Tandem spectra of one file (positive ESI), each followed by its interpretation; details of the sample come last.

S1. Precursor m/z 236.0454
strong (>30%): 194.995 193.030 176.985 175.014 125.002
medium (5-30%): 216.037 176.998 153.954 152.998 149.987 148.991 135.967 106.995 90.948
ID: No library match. No formula scored well. Losses from the precursor: HF to 216.037. tR 0.4 min.

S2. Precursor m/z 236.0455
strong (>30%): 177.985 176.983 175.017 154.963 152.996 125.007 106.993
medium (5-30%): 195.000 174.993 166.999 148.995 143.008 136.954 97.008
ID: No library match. No formula scored well. tR 0.5 min.

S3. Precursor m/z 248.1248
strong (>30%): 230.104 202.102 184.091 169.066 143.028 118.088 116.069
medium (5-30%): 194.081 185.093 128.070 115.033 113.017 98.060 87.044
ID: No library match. No formula scored well. Low-mass fragments fit 118.088 C5H12NO2+, 116.069 C5H10NO2+, 87.044 C4H7O2+. tR 0.8 min.

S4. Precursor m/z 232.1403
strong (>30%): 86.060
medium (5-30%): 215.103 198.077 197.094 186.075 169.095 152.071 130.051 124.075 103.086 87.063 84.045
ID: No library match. No formula scored well. Low-mass fragments fit 103.086 C4H11N2O+, 86.060 C4H8NO+. tR 1.0 min.

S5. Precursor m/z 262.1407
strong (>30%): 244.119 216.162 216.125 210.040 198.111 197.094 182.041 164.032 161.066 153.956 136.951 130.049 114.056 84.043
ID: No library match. No formula scored well. Low-mass fragments fit 114.056 C5H8NO2+. tR 1.4 min.

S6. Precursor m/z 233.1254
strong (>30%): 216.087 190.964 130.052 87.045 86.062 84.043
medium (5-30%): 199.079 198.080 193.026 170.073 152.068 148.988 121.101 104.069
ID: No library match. No formula scored well. Low-mass fragments fit 104.069 C4H10NO2+, 87.045 C4H7O2+, 86.062 C4H8NO+. tR 1.4 min.

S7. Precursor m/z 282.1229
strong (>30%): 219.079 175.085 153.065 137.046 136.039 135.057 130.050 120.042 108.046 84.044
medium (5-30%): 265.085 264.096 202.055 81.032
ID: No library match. No formula scored well. tR 2.0 min.

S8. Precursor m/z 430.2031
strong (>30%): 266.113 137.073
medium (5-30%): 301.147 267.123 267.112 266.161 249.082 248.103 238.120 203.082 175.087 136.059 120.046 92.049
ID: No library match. Tentative formulas, best first: C20H33NO7P+, score 0.28. tR 2.2 min.
